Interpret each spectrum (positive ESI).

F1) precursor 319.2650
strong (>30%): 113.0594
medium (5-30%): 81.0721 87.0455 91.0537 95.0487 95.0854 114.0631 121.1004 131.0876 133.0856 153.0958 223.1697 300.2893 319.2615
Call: Ion formula probably C21H35O2+. A better scan would help confirm this. Observed at 5.3 min.
Possible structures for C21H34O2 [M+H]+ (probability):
  3alpha-hydroxy-5alpha-pregnan-20-one, CC(=O)C1CCC2C3CCC4CC(O)CCC4(C)C3CCC12C, p=0.21
  5alpha-pregnan-20beta-ol-3-one, CC(O)C1CCC2C3CCC4CC(=O)CCC4(C)C3CCC12C, p=0.05
  CCC1(O)CCC2C3CCC4CC(=O)CCC4(C)C3CCC21C, p=0.03
  not listed, p=0.71
Peak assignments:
  319.2615 C21H35O2+ (precursor)
  223.1697 C14H23O2+ (C7H12 lost)
  113.0594 C6H9O2+
  95.0854 C7H11+
  95.0487 C6H7O+
  91.0537 C7H7+

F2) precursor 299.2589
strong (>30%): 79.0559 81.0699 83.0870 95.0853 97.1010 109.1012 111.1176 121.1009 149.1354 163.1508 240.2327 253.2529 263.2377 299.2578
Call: Composition C18H35O3+; not identified further. Observed at 5.3 min.

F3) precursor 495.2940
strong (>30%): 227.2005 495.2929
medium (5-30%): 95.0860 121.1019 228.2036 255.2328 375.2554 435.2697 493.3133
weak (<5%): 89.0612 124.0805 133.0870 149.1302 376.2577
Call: Ion formula probably C25H44NaO8+. A better scan would help confirm this. Observed at 5.3 min.
Peak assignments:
  495.2929 C25H44NaO8+ (precursor)
  375.2554 C23H35O4+
  255.2328 C16H31O2+
  227.2005 C14H27O2+
  133.0870 C6H13O3+
  121.1019 C9H13+
  95.0860 C7H11+

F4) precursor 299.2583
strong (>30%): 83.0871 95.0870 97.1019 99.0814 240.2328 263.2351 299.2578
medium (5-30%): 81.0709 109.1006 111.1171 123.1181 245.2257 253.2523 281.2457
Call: Composition C18H35O3+; not identified further. Observed at 5.3 min.

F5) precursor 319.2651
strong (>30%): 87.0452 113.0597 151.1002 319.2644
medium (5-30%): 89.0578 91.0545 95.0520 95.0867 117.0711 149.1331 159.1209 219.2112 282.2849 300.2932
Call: Ion formula probably C21H35O2+. A better scan would help confirm this. Observed at 5.3 min.
Peak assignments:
  319.2644 C21H35O2+ (precursor)
  219.2112 C16H27+
  149.1331 C11H17+
  117.0711 C9H9+
  113.0597 C6H9O2+
  95.0867 C7H11+
  91.0545 C7H7+
  87.0452 C4H7O2+

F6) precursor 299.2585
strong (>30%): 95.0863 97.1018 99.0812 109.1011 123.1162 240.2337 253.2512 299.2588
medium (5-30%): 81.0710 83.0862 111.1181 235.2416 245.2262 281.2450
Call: Composition C18H35O3+; not identified further. A better scan would help confirm this. Observed at 5.3 min.
Peak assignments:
  299.2588 C18H35O3+ (precursor)
  245.2262 C18H29+ (3 H2O lost)
  111.1181 C8H15+
  109.1011 C8H13+
  99.0812 C6H11O+
  97.1018 C7H13+
  95.0863 C7H11+
  83.0862 C6H11+
  81.0710 C6H9+

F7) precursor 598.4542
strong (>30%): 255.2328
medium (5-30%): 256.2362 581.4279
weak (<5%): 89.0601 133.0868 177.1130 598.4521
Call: [M+NH4]+ of C30H60O10; probably CCCCCCCCCCCCCC(=O)OCCOCCOCCOCCOCCOCCOCCOCCO or a near isomer. Likely class: Fatty Acyls. Observed at 5.5 min.
Possible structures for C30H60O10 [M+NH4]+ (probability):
  CCCCCCCCCCCCCC(=O)OCCOCCOCCOCCOCCOCCOCCOCCO, p=0.74
  not listed, p=0.26
Peak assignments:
  598.4521 C30H64NO10+ (precursor)
  581.4279 C30H61O10+ (NH3 lost)
  255.2328 C16H31O2+

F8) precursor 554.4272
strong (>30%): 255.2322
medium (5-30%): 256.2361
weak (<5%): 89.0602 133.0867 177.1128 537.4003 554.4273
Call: [M+NH4]+ of C28H56O9; probably CCCCCCCCCCCCCC(=O)OCCOCCOCCOCCOCCOCCOCCO or a near isomer. Likely class: Fatty Acyls. Observed at 5.5 min.
Possible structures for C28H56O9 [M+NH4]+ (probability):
  CCCCCCCCCCCCCC(=O)OCCOCCOCCOCCOCCOCCOCCO, p=0.74
  not listed, p=0.26
Peak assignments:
  554.4273 C28H60NO9+ (precursor)
  255.2322 C16H31O2+

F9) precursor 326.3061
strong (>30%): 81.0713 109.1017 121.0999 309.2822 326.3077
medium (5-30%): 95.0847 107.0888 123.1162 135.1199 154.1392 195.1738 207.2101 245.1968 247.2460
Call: Composition C20H40NO2+; not identified further. Observed at 5.7 min.

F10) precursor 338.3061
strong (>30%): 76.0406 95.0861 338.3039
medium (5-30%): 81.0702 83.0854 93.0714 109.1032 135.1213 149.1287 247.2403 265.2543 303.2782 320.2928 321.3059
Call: Low-mass fragments fit 95.0861 C7H11+, 83.0854 C6H11+, 81.0702 C6H9+. Observed at 5.7 min.

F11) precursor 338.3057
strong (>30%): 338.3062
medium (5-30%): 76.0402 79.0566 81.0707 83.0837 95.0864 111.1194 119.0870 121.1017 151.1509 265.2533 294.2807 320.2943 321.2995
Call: Composition C21H40NO2+; not identified further. Observed at 5.8 min.

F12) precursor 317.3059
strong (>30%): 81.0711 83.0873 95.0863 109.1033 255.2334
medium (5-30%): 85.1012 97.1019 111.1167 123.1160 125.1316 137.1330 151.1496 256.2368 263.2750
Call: Ion formula probably C19H41O3+. Another ion of the same compound would help confirm this. Observed at 5.8 min.
Peak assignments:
  263.2750 C19H35+ (3 H2O lost)
  255.2334 C16H31O2+ (C3H10O lost)
  151.1496 C11H19+
  137.1330 C10H17+
  111.1167 C8H15+
  97.1019 C7H13+
  95.0863 C7H11+
  85.1012 C6H13+
  81.0711 C6H9+

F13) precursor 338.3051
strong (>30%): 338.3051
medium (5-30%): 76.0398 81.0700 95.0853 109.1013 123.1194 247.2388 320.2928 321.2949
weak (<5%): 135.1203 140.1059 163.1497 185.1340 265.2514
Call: Ion formula probably C21H40NO2+. Observed at 5.8 min.

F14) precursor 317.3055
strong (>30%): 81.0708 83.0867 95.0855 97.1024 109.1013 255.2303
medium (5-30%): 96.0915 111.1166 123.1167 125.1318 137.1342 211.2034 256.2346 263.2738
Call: Ion formula probably C19H41O3+. Another ion of the same compound would help confirm this. Observed at 5.8 min.
Peak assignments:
  263.2738 C19H35+ (3 H2O lost)
  123.1167 C9H15+
  111.1166 C8H15+
  109.1013 C8H13+
  97.1024 C7H13+
  95.0855 C7H11+
  83.0867 C6H11+
  81.0708 C6H9+

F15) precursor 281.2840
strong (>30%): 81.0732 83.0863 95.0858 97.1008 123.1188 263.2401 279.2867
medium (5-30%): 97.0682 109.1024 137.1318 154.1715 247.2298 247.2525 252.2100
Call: Ion formula probably C19H37O+. Some main peaks are unassigned, so the spectrum may be mixed. Observed at 5.8 min.

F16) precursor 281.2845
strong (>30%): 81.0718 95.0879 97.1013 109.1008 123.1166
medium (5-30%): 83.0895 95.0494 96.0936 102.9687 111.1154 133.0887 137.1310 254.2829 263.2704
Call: Ion formula probably C19H37O+. A better scan would help confirm this. Observed at 5.8 min.

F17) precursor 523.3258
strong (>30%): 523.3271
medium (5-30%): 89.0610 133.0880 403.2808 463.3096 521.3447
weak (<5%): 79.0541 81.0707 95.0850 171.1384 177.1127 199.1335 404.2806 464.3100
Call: Ion formula probably C27H48NaO8+. Observed at 5.8 min.

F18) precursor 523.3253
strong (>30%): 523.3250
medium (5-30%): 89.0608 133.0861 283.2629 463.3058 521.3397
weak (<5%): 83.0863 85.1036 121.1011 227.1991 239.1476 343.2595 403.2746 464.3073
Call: Ion formula probably C27H48NaO8+. A better scan would help confirm this. Observed at 5.8 min.
Possible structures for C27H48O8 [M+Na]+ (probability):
  2,3-diacetyloxypropyl 12-acetyloxyoctadecanoate, CCCCCCC(CCCCCCCCCCC(=O)OCC(COC(C)=O)OC(C)=O)OC(C)=O, p=0.25
  CCCCCCCC(CCCCCCCCCC(=O)OCC(COC(C)=O)OC(C)=O)OC(C)=O, p=0.03
  not listed, p=0.72
Peak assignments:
  523.3250 C27H48NaO8+ (precursor)
  463.3058 C25H44NaO6+ (C2H4O2 lost)
  283.2629 C18H35O2+
  121.1011 C9H13+
  83.0863 C6H11+

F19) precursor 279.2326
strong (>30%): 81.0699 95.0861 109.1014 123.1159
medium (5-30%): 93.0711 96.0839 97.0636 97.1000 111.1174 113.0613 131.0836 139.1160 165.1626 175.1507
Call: Ion C18H31O2+, likely [M+H]+ of C18H30O2; structure open. Observed at 5.8 min.
Peak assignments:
  111.1174 C8H15+
  109.1014 C8H13+
  95.0861 C7H11+
  93.0711 C7H9+
  81.0699 C6H9+

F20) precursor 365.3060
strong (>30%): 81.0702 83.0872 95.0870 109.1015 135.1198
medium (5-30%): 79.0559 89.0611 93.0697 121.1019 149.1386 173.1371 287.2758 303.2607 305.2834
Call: Ion formula probably C23H41O3+. Observed at 5.8 min.

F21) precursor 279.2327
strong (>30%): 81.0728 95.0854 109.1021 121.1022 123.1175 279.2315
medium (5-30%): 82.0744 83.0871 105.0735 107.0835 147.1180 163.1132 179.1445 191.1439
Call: Composition C18H31O2+; not identified further. Observed at 5.9 min.

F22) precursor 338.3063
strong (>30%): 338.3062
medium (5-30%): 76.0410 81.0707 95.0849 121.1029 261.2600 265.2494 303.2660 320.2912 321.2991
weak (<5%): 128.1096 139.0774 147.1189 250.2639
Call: Ion formula probably C21H40NO2+. Observed at 5.9 min.

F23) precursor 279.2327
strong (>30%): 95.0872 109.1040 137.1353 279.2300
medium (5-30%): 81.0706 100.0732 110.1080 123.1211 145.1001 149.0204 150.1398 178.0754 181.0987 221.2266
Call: Low-mass fragments fit 81.0706 C6H9+. Observed at 5.9 min.

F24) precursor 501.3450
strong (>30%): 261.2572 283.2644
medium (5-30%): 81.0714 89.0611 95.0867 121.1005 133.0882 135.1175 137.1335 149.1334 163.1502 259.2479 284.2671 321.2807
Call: Low-mass fragments fit 149.1334 C11H17+, 137.1335 C10H17+, 135.1175 C10H15+. Observed at 5.9 min.

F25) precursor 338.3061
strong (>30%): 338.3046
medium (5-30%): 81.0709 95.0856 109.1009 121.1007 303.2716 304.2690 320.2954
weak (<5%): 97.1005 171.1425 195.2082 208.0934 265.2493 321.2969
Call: Composition C21H40NO2+; not identified further. Observed at 5.9 min.

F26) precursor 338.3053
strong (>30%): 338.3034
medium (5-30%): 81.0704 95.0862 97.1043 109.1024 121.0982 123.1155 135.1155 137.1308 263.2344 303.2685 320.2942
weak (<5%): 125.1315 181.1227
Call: Precursor loses H2O + NH3 to 303.2685. Low-mass fragments fit 95.0862 C7H11+, 81.0704 C6H9+. Observed at 5.9 min.

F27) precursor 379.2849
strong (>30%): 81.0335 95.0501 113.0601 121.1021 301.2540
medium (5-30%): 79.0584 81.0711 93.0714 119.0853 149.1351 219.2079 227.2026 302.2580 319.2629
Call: Ion C23H39O4+, likely [M+H]+ of C23H38O4; structure open. Observed at 5.9 min.
Possible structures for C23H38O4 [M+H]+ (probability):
  Persenone A, CCCCCC=CCC=CCCCCCC=CC(=O)CC(O)COC(C)=O, p=0.51
  not listed, p=0.49
Peak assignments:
  319.2629 C21H35O2+ (C2H4O2 lost)
  301.2540 C21H33O+ (C2H6O3 lost)
  121.1021 C9H13+
  119.0853 C9H11+
  113.0601 C6H9O2+
  95.0501 C6H7O+
  81.0711 C6H9+
  81.0335 C5H5O+

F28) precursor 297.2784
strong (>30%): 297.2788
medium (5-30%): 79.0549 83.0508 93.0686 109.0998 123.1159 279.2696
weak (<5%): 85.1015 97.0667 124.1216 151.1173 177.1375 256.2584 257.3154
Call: Ion formula probably C19H37O2+. Observed at 5.9 min.

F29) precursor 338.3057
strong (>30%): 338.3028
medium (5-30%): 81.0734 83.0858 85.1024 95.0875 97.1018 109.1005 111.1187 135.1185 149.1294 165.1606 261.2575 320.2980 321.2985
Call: Low-mass fragments fit 97.1018 C7H13+, 83.0858 C6H11+. Observed at 5.9 min.

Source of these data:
Organism: Homo sapiens
Acquired on: maXis
Study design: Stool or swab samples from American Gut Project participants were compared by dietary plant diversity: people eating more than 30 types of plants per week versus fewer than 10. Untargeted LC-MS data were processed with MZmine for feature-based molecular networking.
This injection: method: maXis QTOF LC-MS
Dataset: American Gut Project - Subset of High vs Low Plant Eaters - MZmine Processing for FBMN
Tags: Metabolomics, Feature Based Molecular Networking
MassIVE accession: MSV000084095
